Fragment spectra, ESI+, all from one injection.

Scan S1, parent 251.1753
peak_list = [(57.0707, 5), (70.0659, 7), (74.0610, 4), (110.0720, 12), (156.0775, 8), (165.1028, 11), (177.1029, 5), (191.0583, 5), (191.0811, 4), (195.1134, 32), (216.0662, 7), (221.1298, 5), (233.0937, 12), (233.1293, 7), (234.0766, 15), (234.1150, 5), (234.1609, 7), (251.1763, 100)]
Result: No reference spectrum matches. No formula scored well. Precursor loses C4H8 to 195.1134. Low-mass fragments fit 165.1028 C9H13N2O+, 70.0659 C4H8N+. Commonly read as 70.0659 (proline immonium), though other structures fit. Retention 362 s.

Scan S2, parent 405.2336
peak_list = [(70.0659, 27, "C4H8N+"), (72.0816, 15, "C4H10N+"), (81.0343, 8, "C5H5O+"), (84.0815, 8, "C5H10N+"), (86.0972, 100, "C5H12N+"), (97.0289, 9, "C5H5O2+"), (110.0719, 13, "C5H8N3+"), (116.0709, 7, "C5H10NO2+"), (130.0868, 13, "C6H12NO2+"), (175.1080, 16, "C7H15N2O3+"), (177.0548, 9, "C10H9O3+"), (185.0928, 20, "C8H13N2O3+"), (187.1449, 7, "C9H19N2O2+"), (203.1037, 14, "C8H15N2O4+"), (203.1391, 21, "C9H19N2O3+"), (216.1234, 16, "C10H18NO4+"), (243.0767, 10), (244.1190, 8, "C11H18NO5+")]
Result: Best ion formula, uncertain: C17H33N4O7+. Retention 366 s.

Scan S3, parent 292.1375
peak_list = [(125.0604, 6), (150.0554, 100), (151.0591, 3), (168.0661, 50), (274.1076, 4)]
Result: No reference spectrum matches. No formula scored well. Low-mass fragments fit 125.0604 C7H9O2+. Retention 361 s.

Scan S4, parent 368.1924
peak_list = [(70.0660, 37, "C4H8N+"), (72.0816, 15, "C4H10N+"), (81.0342, 9, "C5H5O+"), (84.0451, 14, "C4H6NO+"), (84.0816, 11, "C5H10N+"), (86.0972, 21, "C5H12N+"), (110.0719, 60, "C5H8N3+"), (116.0713, 18, "C5H10NO2+"), (120.0811, 11, "C8H10N+"), (156.0774, 100, "C6H10N3O2+"), (160.0975, 14, "C7H14NO3+"), (206.0813, 9, "C11H12NO3+"), (207.1129, 19, "C11H15N2O2+"), (209.0909, 12, "C8H11N5O2+•"), (227.1153, 11, "C9H15N4O3+"), (265.1554, 9, "C14H21N2O3+"), (350.1218, 13), (350.1751, 10)]
Result: Best ion formula, uncertain: C16H26N5O5+. This spectrum alone may not be enough to confirm it. Retention 363 s.

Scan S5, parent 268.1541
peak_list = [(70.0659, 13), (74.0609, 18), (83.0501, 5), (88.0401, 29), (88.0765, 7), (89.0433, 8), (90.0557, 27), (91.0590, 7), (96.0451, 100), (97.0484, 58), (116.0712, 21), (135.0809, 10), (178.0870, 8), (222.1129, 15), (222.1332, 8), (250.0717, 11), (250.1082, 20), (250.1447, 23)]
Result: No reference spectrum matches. No formula scored well. Precursor loses H2O to 250.1447, C2H6O to 222.1129. Low-mass fragments fit 135.0809 C9H11O+, 116.0712 C5H10NO2+, 96.0451 C5H6NO+, 90.0557 C3H8NO2+, 88.0765 C4H10NO+, 88.0401 C3H6NO2+, 74.0609 C3H8NO+, 70.0659 C4H8N+. Retention 361 s.

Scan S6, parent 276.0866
peak_list = [(70.0659, 4, "C4H8N+"), (81.0342, 16, "C5H5O+"), (86.0972, 7), (112.0399, 4, "C5H6NO2+"), (127.0395, 2, "C6H7O3+"), (132.1022, 3), (143.0582, 4), (152.0706, 2, "C8H10NO2+"), (165.0552, 2, "C9H9O3+"), (194.0819, 3, "C10H12NO3+"), (212.1285, 2), (217.0734, 3), (230.0818, 3, "C13H12NO3+"), (230.1397, 13), (258.0768, 42, "C14H12NO4+"), (258.1106, 3), (258.1384, 6), (276.0878, 100, "precursor")]
Result: C14H14NO5+; most likely C14H13NO5 as [M+H]+. No structure assigned. Retention 365 s.

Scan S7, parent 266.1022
peak_list = [(57.0707, 5, "C4H9+"), (70.0659, 6, "C4H8N+"), (83.0498, 4, "C5H7O+"), (86.0972, 4, "C5H12N+"), (88.0401, 23, "C3H6NO2+"), (90.0556, 23, "C3H8NO2+"), (96.0450, 100, "C5H6NO+"), (105.0704, 4, "C8H9+"), (108.0451, 4), (152.0570, 3), (177.0670, 4), (202.0999, 4), (220.0964, 4), (221.1291, 13), (230.0821, 3), (248.1046, 29), (248.1300, 5), (266.1034, 81, "precursor")]
Result: Best ion formula, uncertain: C13H16NO5+. Retention 362 s.

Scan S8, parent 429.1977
peak_list = [(70.0660, 37, "C4H8N+"), (72.0816, 7, "C4H10N+"), (74.0608, 6, "C3H8NO+"), (84.0816, 4), (86.0972, 8, "C5H12N+"), (110.0719, 4, "C5H8N3+"), (116.0712, 16, "C5H10NO2+"), (130.0868, 43, "C6H12NO2+"), (169.0977, 3), (173.0927, 100, "C7H13N2O3+"), (183.1497, 6, "C10H19N2O+"), (211.1447, 3), (229.1556, 21, "C11H21N2O3+"), (235.1202, 4), (267.0984, 4), (393.1768, 3), (411.1906, 2)]
Result: Best ion formula, uncertain: C18H29N4O8+. Retention 364 s.

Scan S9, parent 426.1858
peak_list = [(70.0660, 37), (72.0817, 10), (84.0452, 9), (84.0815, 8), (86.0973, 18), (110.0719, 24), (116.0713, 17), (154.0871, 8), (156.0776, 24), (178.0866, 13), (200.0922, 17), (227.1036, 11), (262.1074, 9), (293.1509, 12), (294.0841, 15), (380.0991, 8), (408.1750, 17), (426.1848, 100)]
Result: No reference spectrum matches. No formula scored well. Low-mass fragments fit 156.0776 C6H10N3O2+, 154.0871 C8H12NO2+, 116.0713 C5H10NO2+, 110.0719 C5H8N3+, 86.0973 C5H12N+, 84.0815 C5H10N+, 84.0452 C4H6NO+, 70.0660 C4H8N+. Commonly read as 110.0719 (histidine immonium), 86.0973 (leucine or isoleucine immonium), 84.0815 (lysine or pipecolate immonium), though other structures fit. Retention 362 s.

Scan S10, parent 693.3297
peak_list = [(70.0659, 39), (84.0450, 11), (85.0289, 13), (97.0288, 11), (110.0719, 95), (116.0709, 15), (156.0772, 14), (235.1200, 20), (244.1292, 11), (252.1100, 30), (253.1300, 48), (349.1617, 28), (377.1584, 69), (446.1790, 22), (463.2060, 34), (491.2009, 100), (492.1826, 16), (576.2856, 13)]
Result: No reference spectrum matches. Tentative formulas, best first: C28H49N6O14+, score 0.37. Low-mass fragments fit 156.0772 C6H10N3O2+, 116.0709 C5H10NO2+, 110.0719 C5H8N3+, 97.0288 C5H5O2+, 85.0289 C4H5O2+, 84.0450 C4H6NO+, 70.0659 C4H8N+. Commonly read as 110.0719 (histidine immonium), 70.0659 (proline immonium), though other structures fit. Retention 362 s.

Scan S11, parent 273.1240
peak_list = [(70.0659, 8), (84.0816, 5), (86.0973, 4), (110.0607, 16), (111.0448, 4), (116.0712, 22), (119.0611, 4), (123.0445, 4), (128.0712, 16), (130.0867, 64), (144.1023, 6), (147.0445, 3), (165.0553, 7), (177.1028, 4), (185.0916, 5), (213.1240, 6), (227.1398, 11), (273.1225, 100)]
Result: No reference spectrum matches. Tentative formulas, best first: C15H17N2O3+, score 0.62. The first would be C15H16N2O3 as [M+H]+. If C15H17N2O3+: fragment formulas: 177.1028 C10H13N2O+, 165.0553 C9H9O3+, 147.0445 C9H7O2+, 130.0867 C6H12NO2+, 128.0712 C6H10NO2+, 123.0445 C7H7O2+, 119.0611 C7H7N2+, 116.0712 C5H10NO2+, 111.0448 C6H7O2+, 110.0607 C6H8NO+, 86.0973 C5H12N+, 84.0816 C5H10N+, 70.0659 C4H8N+. Retention 361 s.

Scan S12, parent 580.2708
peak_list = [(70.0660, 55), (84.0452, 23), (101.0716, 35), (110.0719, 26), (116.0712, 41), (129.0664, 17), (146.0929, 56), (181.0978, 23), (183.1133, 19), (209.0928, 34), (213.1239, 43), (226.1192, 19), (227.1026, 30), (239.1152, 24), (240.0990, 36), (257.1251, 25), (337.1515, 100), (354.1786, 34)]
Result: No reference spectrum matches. No formula scored well. Low-mass fragments fit 146.0929 C5H12N3O2+, 129.0664 C5H9N2O2+, 116.0712 C5H10NO2+, 110.0719 C5H8N3+, 101.0716 C4H9N2O+, 84.0452 C4H6NO+, 70.0660 C4H8N+. Commonly read as 110.0719 (histidine immonium), 84.0452 (glutamate or glutamine fragment), 70.0660 (proline immonium), though other structures fit. Retention 363 s.

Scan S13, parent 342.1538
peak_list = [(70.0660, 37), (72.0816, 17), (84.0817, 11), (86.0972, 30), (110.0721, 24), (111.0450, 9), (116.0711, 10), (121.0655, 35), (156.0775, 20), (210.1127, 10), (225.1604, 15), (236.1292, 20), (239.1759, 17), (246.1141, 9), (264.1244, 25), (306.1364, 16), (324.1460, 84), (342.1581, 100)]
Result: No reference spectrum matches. Tentative formulas, best first: C16H24NO7+, score 0.85. The first would be C16H23NO7 as [M+H]+. If C16H24NO7+: fragments: 324.1460 C16H22NO6+, 264.1244 C14H18NO4+, 246.1141 C14H16NO3+, 236.1292 C13H18NO3+, 210.1127 C11H16NO3+, 121.0655 C8H9O+, 116.0711 C5H10NO2+, 111.0450 C6H7O2+, 86.0972 C5H12N+, 84.0817 C5H10N+, 72.0816 C4H10N+, 70.0660 C4H8N+. Precursor loses H2O to 324.1460, C5H8O4 to 210.1127. Retention 361 s.

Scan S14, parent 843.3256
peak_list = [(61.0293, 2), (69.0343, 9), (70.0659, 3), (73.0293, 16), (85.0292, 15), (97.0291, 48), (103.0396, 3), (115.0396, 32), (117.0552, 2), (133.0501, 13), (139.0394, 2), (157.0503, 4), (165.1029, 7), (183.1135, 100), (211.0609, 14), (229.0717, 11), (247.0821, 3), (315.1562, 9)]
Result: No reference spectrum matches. No formula scored well. Low-mass fragments fit 165.1029 C9H13N2O+, 133.0501 C5H9O4+, 115.0396 C5H7O3+, 97.0291 C5H5O2+, 85.0292 C4H5O2+, 73.0293 C3H5O2+, 69.0343 C4H5O+. Retention 363 s.

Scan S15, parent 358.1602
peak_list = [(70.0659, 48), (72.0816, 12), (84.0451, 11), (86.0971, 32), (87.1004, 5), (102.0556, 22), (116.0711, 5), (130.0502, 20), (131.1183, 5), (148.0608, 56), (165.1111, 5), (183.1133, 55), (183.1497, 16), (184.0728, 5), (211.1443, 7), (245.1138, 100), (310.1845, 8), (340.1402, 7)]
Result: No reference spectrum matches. Tentative formulas, best first: C15H24N3O7+, score 0.26. Low-mass fragments fit 130.0502 C5H8NO3+, 116.0711 C5H10NO2+, 102.0556 C4H8NO2+, 86.0971 C5H12N+, 84.0451 C4H6NO+, 72.0816 C4H10N+, 70.0659 C4H8N+. Commonly read as 70.0659 (proline immonium), though other structures fit. Retention 366 s.

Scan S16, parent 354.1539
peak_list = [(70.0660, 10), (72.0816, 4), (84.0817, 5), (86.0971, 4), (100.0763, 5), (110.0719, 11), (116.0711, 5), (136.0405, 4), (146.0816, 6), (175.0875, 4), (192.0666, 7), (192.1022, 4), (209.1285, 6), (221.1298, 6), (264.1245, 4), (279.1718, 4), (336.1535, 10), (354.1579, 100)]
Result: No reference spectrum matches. No formula scored well. Precursor loses C6H10O5 to 192.1022. Low-mass fragments fit 146.0816 C6H12NO3+, 116.0711 C5H10NO2+, 110.0719 C5H8N3+, 100.0763 C5H10NO+, 86.0971 C5H12N+, 72.0816 C4H10N+. Commonly read as 110.0719 (histidine immonium), 86.0971 (leucine or isoleucine immonium), though other structures fit. Retention 361 s.

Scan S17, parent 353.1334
peak_list = [(70.0660, 28, "C4H8N+"), (72.0817, 14, "C4H10N+"), (84.0815, 9, "C5H10N+"), (86.0973, 13, "C5H12N+"), (110.0720, 15), (116.0711, 8, "C5H10NO2+"), (120.0812, 8, "C8H10N+"), (144.1023, 27, "C7H14NO2+"), (178.0867, 17, "C10H12NO2+"), (191.1187, 10, "C11H15N2O+"), (192.0665, 9, "C10H10NO3+"), (275.1038, 19, "C14H15N2O4+"), (293.1142, 20, "C14H17N2O5+"), (307.1306, 7, "C15H19N2O5+"), (335.1250, 33, "C16H19N2O6+"), (335.1633, 17), (336.1577, 14), (353.1356, 100, "precursor")]
Result: Best ion formula, uncertain: C16H21N2O7+. A better scan would help confirm this. Retention 365 s.

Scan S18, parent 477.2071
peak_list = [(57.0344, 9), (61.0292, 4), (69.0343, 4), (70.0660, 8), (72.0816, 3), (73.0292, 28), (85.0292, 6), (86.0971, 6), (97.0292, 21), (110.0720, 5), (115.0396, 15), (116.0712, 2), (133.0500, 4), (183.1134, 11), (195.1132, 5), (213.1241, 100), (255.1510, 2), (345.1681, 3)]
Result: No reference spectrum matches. Tentative formulas, best first: C20H33N2O11+, score 0.35. Low-mass fragments fit 115.0396 C5H7O3+, 97.0292 C5H5O2+, 86.0971 C5H12N+, 85.0292 C4H5O2+, 73.0292 C3H5O2+, 70.0660 C4H8N+. Retention 363 s.

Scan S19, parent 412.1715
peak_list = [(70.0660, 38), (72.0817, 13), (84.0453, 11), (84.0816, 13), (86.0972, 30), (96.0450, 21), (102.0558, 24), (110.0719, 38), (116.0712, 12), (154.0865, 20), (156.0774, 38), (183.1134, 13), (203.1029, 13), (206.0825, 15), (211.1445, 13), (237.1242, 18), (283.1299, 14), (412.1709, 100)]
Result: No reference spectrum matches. Tentative formulas, best first: C18H26N3O8+, score 0.87. The first would be C18H25N3O8 as [M+H]+. If C18H26N3O8+: peaks explained: 283.1299 C13H19N2O5+, 237.1242 C12H17N2O3+, 211.1445 C11H19N2O2+, 206.0825 C11H12NO3+, 203.1029 C8H15N2O4+, 183.1134 C9H15N2O2+, 156.0774 C6H10N3O2+, 154.0865 C8H12NO2+, 116.0712 C5H10NO2+, 110.0719 C5H8N3+, 102.0558 C4H8NO2+, 96.0450 C5H6NO+, 86.0972 C5H12N+, 84.0816 C5H10N+, 84.0453 C4H6NO+, 72.0817 C4H10N+, 70.0660 C4H8N+. Precursor loses C5H7NO3 to 283.1299. Retention 362 s.

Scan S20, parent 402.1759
peak_list = [(70.0660, 79, "C4H8N+"), (72.0816, 62, "C4H10N+"), (81.0343, 18, "C5H5O+"), (84.0452, 15, "C4H6NO+"), (86.0973, 32, "C5H12N+"), (110.0717, 27), (116.0714, 23, "C5H10NO2+"), (128.0713, 39, "C6H10NO2+"), (144.1026, 35, "C7H14NO2+"), (154.0867, 23, "C8H12NO2+"), (195.1135, 15), (213.1236, 14), (222.1133, 54, "C12H16NO3+"), (231.0974, 28), (240.1237, 100, "C12H18NO4+"), (253.1309, 14), (384.1723, 26), (402.1774, 85, "precursor")]
Result: Best ion formula, uncertain: C18H28NO9+. Retention 364 s.

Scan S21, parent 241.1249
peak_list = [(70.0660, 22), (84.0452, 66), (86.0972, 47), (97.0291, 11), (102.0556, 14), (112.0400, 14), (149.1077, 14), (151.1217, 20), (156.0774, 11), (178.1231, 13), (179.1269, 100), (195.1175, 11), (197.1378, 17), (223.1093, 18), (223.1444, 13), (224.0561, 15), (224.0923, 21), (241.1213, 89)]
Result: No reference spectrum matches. No formula scored well. Low-mass fragments fit 97.0291 C5H5O2+. Retention 361 s.

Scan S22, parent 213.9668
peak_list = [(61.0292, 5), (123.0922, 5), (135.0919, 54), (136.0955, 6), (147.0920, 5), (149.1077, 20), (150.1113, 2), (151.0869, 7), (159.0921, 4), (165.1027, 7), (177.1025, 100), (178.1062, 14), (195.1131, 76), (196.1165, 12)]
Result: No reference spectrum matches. No formula scored well. Retention 360 s.

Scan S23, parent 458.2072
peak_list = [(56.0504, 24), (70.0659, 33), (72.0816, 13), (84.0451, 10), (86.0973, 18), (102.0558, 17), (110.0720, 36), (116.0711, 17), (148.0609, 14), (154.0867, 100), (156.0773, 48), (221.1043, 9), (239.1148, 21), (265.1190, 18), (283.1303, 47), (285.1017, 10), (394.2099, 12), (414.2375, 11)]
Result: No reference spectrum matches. No formula scored well. Low-mass fragments fit 156.0773 C6H10N3O2+, 154.0867 C8H12NO2+, 148.0609 C5H10NO4+, 116.0711 C5H10NO2+, 110.0720 C5H8N3+, 102.0558 C4H8NO2+, 86.0973 C5H12N+, 84.0451 C4H6NO+, 72.0816 C4H10N+, 70.0659 C4H8N+. Commonly read as 110.0720 (histidine immonium), 86.0973 (leucine or isoleucine immonium), 70.0659 (proline immonium), though other structures fit. Retention 365 s.

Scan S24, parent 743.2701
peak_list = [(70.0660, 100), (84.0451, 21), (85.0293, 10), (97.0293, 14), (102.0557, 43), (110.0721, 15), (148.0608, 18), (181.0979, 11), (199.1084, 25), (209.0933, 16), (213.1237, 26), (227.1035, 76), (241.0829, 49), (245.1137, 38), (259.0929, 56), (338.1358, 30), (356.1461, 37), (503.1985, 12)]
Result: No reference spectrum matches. No formula scored well. Low-mass fragments fit 110.0721 C5H8N3+, 102.0557 C4H8NO2+, 97.0293 C5H5O2+, 85.0293 C4H5O2+, 84.0451 C4H6NO+, 70.0660 C4H8N+. Commonly read as 110.0721 (histidine immonium), 84.0451 (glutamate or glutamine fragment), 70.0660 (proline immonium), though other structures fit. Retention 361 s.

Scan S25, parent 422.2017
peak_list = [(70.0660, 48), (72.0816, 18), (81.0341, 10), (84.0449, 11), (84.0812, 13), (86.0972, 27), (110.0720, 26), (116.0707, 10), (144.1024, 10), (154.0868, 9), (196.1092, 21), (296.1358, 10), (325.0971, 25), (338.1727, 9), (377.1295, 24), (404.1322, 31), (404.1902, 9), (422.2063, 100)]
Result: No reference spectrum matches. No formula scored well. Low-mass fragments fit 154.0868 C8H12NO2+, 144.1024 C7H14NO2+, 116.0707 C5H10NO2+, 110.0720 C5H8N3+, 86.0972 C5H12N+, 84.0812 C5H10N+, 84.0449 C4H6NO+, 81.0341 C5H5O+, 72.0816 C4H10N+, 70.0660 C4H8N+. Commonly read as 110.0720 (histidine immonium), 86.0972 (leucine or isoleucine immonium), 84.0812 (lysine or pipecolate immonium), though other structures fit. Retention 361 s.

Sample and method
Source given for the study: cereal vinegar sediment (food)
Mass spectrometer: Q Exactive HF-X
Method: positive mode, HSS T3, Q Exactive HF-X
Material: cereal vinegar sediment
Extract: 80% methanol
Project: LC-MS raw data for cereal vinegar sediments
